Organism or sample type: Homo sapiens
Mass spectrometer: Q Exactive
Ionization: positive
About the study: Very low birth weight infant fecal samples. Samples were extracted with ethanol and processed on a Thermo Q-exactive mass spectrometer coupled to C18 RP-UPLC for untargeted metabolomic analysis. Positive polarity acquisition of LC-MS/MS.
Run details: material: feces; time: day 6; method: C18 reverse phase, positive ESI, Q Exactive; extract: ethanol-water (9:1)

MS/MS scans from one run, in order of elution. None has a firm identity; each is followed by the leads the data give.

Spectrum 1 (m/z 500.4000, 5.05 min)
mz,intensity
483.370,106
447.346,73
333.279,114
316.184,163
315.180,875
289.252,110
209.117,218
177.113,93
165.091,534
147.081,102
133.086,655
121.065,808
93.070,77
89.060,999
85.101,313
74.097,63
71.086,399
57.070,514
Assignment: Low-mass fragments fit 93.070 C7H9+, 89.060 C4H9O2+, 85.101 C6H13+, 74.097 C4H12N+, 71.086 C5H11+, 57.070 C4H9+. Often a marker: 89.060 (polyethylene glycol unit); isomers are possible.

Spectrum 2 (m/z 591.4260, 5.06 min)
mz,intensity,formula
429.373,50,C29H49O2+
412.366,310,
411.362,999,C29H47O+
157.101,35,
107.049,35,
95.086,34,
81.070,194,C6H9+
Assignment: [M+H]+ of C35H58O7; a weak lead is CCC(CCC(C)C1CCC2C3C(=O)C=C4CC(OC5OC(CO)C(O)C(O)C5O)CCC4(C)C3CCC12C)C(C)C or something close to it. Class: Steroids and steroid derivatives.
Possible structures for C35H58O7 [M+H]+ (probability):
CCC(CCC(C)C1CCC2C3C(=O)C=C4CC(OC5OC(CO)C(O)C(O)C5O)CCC4(C)C3CCC12C)C(C)C: 0.67
other: 0.33

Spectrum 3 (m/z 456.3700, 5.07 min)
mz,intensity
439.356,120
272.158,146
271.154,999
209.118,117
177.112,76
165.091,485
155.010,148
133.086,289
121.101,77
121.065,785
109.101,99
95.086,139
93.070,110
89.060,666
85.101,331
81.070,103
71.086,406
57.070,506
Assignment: Low-mass fragments fit 121.101 C9H13+, 109.101 C8H13+, 95.086 C7H11+, 93.070 C7H9+, 89.060 C4H9O2+, 85.101 C6H13+, 81.070 C6H9+, 71.086 C5H11+, 57.070 C4H9+. Often a marker: 89.060 (polyethylene glycol unit); isomers are possible.

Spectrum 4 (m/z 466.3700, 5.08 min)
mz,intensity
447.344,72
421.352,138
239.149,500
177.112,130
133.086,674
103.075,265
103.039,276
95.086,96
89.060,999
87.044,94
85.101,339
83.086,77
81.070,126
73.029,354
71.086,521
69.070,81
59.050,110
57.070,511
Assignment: Low-mass fragments fit 103.039 C4H7O3+, 95.086 C7H11+, 89.060 C4H9O2+, 87.044 C4H7O2+, 85.101 C6H13+, 83.086 C6H11+, 81.070 C6H9+, 73.029 C3H5O2+, 71.086 C5H11+, 69.070 C5H9+, 59.050 C3H7O+, 57.070 C4H9+. Often a marker: 89.060 (polyethylene glycol unit); isomers are possible.

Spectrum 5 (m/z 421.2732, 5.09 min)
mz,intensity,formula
195.123,247,
171.138,161,C10H19O2+
155.011,999,C3H8O5P+
133.086,166,
109.101,108,C8H13+
103.039,73,C4H7O3+
98.984,233,H4O4P+
97.101,118,C7H13+
95.086,186,C7H11+
89.060,387,
87.044,72,C4H7O2+
85.101,254,C6H13+
83.086,93,C6H11+
81.070,130,C6H9+
73.029,140,C3H5O2+
71.086,388,C5H11+
69.070,76,C5H9+
57.070,400,C4H9+
Assignment: Ion formula probably C21H42O6P+.

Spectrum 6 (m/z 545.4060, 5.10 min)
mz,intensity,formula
545.403,999,C28H58NaO8+ precursor
359.208,85,
333.279,46,
209.117,57,C12H17O3+
177.113,57,
165.092,115,C10H13O2+
133.086,181,
121.065,130,C8H9O+
109.101,58,C8H13+
101.060,84,C5H9O2+
95.086,61,C7H11+
93.070,59,C7H9+
89.060,325,
85.101,94,C6H13+
83.086,47,C6H11+
81.070,71,C6H9+
71.086,131,C5H11+
57.070,148,C4H9+
Assignment: Ion formula probably C28H58NaO8+. Another ion of the same compound would help confirm this.

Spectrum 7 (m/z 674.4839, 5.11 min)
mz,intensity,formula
513.435,293,
512.431,912,
494.421,269,C28H57NNaO4+
174.113,154,C8H16NO3+
156.102,510,C8H14NO2+
139.076,138,C8H11O2+
138.091,999,C8H12NO+
126.091,204,C7H12NO+
121.065,93,C8H9O+
110.096,97,C7H12N+
95.085,115,C7H11+
95.049,159,C6H7O+
94.065,125,C6H8N+
93.070,112,C7H9+
83.086,94,C6H11+
81.070,108,C6H9+
60.045,606,C2H6NO+
59.050,89,C3H7O+
Assignment: Ion formula probably C34H69NNaO10+. Another ion of the same compound would help confirm this.

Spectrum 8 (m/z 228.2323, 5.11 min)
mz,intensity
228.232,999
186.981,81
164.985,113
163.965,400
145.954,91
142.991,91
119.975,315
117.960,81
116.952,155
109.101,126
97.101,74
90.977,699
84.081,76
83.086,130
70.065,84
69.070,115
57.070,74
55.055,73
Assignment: C14H30NO+; most likely C14H29NO as [M+H]+. No structure assigned. Some main peaks are unassigned, so the spectrum may be mixed.
